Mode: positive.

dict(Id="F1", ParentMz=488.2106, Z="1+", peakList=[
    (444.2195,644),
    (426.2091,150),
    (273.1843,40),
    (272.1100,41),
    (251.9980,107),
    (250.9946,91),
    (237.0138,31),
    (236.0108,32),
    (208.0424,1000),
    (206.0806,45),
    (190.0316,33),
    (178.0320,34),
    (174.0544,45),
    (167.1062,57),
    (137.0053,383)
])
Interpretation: Losses from the precursor: CO2 to 444.2195. Candidate ion formulas, none certain: C26H34NO6S+ (score 0.73, explains 92%). If C26H34NO6S+: fragment formulas: 444.2195 C25H34NO4S+, 208.0424 C10H10NO2S+, 137.0053 C7H5OS+. Retention time: 5.2 min.

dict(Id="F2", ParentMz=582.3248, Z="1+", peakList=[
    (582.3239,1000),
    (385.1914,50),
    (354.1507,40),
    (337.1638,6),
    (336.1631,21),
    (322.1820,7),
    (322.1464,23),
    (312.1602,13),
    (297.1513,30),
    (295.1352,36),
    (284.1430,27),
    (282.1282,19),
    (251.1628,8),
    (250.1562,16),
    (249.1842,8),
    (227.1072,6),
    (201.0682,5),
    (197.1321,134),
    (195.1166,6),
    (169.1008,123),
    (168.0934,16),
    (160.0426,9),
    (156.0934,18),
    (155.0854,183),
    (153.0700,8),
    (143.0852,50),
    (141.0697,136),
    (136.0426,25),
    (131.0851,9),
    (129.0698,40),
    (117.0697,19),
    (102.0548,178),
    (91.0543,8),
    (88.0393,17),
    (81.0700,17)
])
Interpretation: Small ions: 155.0854 C12H11+, 141.0697 C11H9+, 102.0548 C4H8NO2+. Candidate ion formulas, none certain: C34H48NO5S+ (score 0.12, explains 100%). Retention time: 5.2 min.

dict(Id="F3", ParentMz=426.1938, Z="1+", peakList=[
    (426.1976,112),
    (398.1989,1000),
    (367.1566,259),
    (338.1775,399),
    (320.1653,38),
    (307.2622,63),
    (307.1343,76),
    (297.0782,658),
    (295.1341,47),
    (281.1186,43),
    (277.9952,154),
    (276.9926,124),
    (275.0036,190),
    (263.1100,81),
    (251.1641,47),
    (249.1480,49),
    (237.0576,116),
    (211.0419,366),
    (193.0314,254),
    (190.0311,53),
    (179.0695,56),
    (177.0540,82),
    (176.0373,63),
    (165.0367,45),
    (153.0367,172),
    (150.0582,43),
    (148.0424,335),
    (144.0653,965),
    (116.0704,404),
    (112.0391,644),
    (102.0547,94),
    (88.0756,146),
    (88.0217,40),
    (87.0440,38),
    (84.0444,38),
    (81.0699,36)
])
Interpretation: Losses from the precursor: CO to 398.1989. Candidate ion formulas, none certain: C21H32NO6S+ (score 0.57, explains 86%). If C21H32NO6S+: assigned ions: 398.1989 C20H32NO5S+, 338.1775 C18H28NO3S+, 297.0782 C14H17O5S+, 144.0653 C6H10NO3+, 116.0704 C5H10NO2+, 112.0391 C5H6NO2+. Retention time: 5.3 min.

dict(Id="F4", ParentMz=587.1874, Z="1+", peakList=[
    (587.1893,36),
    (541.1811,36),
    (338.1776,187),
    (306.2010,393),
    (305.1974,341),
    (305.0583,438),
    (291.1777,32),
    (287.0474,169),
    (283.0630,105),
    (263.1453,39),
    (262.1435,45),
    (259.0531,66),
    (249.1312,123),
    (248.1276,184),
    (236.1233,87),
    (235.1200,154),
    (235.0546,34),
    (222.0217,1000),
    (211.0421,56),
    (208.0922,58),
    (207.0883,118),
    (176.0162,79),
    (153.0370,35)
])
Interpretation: Fragments: 338.1776 C18H28NO3S+, 248.1276 C14H18NO3+, 222.0217 C10H8NO3S+. Likely formula C29H34N2O7S2 ([M+H]+, ion C29H35N2O7S2+). Retention time: 5.3 min.

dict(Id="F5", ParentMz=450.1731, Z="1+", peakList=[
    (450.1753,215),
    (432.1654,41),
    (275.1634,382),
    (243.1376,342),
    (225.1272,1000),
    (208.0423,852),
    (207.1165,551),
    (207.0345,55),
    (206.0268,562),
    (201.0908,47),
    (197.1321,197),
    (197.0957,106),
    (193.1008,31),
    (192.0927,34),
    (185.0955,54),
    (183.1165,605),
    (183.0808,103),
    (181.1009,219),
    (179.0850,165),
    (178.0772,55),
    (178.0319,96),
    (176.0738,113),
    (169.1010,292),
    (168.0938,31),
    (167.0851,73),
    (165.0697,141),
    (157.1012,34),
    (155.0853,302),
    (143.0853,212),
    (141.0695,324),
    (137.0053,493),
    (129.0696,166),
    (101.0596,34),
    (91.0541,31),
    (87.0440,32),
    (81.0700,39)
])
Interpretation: Assigned ions: 225.1272 C16H17O+, 208.0423 C10H10NO2S+, 206.0268 C10H8NO2S+, 183.1165 C14H15+. Ion formula probably C26H28NO4S+. Retention time: 5.3 min.

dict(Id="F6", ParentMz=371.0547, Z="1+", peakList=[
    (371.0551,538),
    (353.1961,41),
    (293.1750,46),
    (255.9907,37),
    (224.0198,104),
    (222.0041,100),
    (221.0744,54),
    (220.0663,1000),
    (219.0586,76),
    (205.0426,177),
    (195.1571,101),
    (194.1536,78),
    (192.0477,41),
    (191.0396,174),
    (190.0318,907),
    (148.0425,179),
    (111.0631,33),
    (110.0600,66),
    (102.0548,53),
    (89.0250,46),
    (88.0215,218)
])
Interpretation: Small ions: 110.0600 C6H8NO+, 102.0548 C4H8NO2+. Candidate ion formulas, none certain: C14H15N2O8S+ (score 0.45, explains 71%). Retention time: 5.3 min.

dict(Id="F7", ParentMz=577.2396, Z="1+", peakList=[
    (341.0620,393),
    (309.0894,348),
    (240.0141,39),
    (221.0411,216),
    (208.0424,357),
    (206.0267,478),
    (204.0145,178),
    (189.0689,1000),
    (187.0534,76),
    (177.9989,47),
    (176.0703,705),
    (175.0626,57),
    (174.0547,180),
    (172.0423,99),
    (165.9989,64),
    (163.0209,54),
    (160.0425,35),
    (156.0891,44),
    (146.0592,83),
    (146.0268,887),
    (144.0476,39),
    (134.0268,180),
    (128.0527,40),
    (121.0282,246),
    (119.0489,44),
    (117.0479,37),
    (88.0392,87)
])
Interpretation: Small ions: 88.0392 C3H6NO2+. Candidate ion formulas, none certain: C29H41N2O6S2+ (score 0.24, explains 97%). Retention time: 5.3 min.

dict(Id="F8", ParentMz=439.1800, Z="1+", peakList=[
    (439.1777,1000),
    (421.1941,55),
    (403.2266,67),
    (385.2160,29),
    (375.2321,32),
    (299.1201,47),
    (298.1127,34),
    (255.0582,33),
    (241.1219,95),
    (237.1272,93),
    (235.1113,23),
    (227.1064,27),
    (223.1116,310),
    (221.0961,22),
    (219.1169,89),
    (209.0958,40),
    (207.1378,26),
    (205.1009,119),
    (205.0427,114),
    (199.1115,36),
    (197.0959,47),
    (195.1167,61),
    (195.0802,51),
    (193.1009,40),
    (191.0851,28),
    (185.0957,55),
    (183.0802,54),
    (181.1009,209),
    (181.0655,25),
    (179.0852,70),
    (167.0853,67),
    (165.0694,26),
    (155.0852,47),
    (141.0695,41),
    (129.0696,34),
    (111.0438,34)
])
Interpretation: Small ions: 155.0852 C12H11+, 141.0695 C11H9+, 129.0696 C10H9+. Candidate ion formulas, none certain: C23H27N4O3S+ (score 0.40, explains 91%); C17H28N4NaO8+ (score 0.10, explains 91%). Retention time: 5.3 min.

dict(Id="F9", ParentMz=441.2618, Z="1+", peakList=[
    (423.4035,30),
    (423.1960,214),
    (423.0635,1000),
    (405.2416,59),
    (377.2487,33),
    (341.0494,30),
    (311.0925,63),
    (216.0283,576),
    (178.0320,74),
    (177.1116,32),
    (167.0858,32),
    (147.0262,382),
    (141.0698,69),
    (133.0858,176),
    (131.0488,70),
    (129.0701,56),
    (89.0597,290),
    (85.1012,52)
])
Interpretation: Small ions: 141.0698 C11H9+, 133.0858 C6H13O3+, 89.0597 C4H9O2+. Retention time: 5.4 min.

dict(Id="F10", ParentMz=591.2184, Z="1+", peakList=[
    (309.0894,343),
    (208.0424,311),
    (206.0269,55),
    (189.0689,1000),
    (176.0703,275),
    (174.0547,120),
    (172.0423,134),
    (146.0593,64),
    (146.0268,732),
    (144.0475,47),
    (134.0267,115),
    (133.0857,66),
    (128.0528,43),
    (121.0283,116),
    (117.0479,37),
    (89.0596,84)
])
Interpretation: Small ions: 133.0857 C6H13O3+, 89.0596 C4H9O2+. Retention time: 5.4 min.

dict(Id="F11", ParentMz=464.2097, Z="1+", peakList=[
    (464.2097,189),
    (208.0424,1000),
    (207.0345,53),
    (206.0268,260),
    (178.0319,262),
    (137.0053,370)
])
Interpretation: Candidate ion formulas, none certain: C24H34NO6S+ (score 0.88, explains 97%). The first would be C24H33NO6S as [M+H]+. If C24H34NO6S+: peaks explained: 208.0424 C10H10NO2S+, 206.0268 C10H8NO2S+, 178.0319 C9H8NOS+, 137.0053 C7H5OS+. Retention time: 5.4 min.

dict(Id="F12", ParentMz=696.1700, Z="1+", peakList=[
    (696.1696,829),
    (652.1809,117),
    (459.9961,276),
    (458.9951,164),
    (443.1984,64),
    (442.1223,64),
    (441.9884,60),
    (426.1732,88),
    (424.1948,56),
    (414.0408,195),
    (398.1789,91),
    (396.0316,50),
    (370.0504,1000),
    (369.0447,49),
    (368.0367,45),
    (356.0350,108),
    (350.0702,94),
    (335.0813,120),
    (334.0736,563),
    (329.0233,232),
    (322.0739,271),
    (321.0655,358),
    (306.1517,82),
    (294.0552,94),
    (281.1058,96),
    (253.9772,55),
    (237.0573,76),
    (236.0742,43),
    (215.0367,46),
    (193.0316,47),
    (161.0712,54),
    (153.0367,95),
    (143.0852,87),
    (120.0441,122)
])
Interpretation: Losses from the precursor: CO2 to 652.1809. Small ions: 143.0852 C11H11+. Retention time: 5.4 min.

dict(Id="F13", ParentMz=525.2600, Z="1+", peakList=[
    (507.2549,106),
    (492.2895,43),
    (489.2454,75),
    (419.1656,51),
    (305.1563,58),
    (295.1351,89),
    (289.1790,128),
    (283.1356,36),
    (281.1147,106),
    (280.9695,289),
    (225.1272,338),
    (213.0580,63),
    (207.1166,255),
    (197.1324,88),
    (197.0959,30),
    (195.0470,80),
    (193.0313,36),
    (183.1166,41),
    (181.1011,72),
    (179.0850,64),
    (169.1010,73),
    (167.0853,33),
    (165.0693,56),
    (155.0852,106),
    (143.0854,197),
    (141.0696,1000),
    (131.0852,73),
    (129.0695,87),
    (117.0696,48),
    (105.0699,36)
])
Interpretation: Ion formula probably C29H37N2O7+. Retention time: 5.4 min.

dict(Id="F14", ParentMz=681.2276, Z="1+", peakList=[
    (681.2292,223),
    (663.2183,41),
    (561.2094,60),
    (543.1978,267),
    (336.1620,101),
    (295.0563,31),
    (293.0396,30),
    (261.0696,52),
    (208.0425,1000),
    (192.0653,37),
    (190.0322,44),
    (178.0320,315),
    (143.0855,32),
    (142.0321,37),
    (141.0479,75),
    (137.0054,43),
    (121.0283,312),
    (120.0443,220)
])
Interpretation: Candidate ion formulas, none certain: C26H41N4O15S+ (score 0.58, explains 100%). The first would be C26H40N4O15S as [M+H]+. If C26H41N4O15S+: assigned ions: 208.0425 C10H10NO2S+, 178.0320 C9H8NOS+. Retention time: 5.5 min.

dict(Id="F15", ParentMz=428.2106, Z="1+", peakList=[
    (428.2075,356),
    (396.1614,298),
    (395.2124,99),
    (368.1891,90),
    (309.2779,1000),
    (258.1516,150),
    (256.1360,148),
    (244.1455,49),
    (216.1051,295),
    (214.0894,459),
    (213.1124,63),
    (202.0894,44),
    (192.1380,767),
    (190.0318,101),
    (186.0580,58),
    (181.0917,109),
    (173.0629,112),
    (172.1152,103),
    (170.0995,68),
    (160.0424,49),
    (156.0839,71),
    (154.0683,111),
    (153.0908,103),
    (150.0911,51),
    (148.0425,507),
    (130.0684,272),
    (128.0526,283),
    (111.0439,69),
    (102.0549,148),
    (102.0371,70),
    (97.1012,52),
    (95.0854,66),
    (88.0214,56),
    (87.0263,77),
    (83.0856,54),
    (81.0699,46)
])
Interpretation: Small ions: 111.0439 C6H7O2+, 102.0549 C4H8NO2+, 95.0854 C7H11+. Retention time: 5.5 min.

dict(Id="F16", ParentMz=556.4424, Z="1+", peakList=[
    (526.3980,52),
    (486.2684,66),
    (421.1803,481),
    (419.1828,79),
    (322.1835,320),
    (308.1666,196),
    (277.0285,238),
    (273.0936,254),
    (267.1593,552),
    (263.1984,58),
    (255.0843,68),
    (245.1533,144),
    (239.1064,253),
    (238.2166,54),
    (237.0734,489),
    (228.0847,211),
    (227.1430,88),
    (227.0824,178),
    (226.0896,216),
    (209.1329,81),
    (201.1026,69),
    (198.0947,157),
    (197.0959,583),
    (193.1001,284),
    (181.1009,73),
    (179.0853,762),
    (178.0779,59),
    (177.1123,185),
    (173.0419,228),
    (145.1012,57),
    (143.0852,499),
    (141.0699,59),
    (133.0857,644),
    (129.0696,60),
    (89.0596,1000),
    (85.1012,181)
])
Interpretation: Assigned ions: 179.0853 C14H11+, 89.0596 C4H9O2+. Likely formula C28H58O9 ([M+NH4]+, ion C28H62NO9+). Class: Organooxygen compounds. Retention time: 5.5 min.
Possible structures for C28H58O9 [M+NH4]+ (probability): Octaethylene glycol monododecyl ether, CCCCCCCCCCCCOCCOCCOCCOCCOCCOCCOCCOCCO, p=0.49; CCCCCCOCCOCCOCCOCCOCCOCCOCCOCCOCCCCCC, p=0.04; none of these, p=0.47

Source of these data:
Organism or sample type: Pseudomonas
Instrument: Q Exactive
Preparation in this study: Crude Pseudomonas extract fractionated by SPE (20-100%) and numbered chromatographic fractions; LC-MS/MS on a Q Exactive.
Run details: fraction: 16
Study: Fractions Pseudomonas
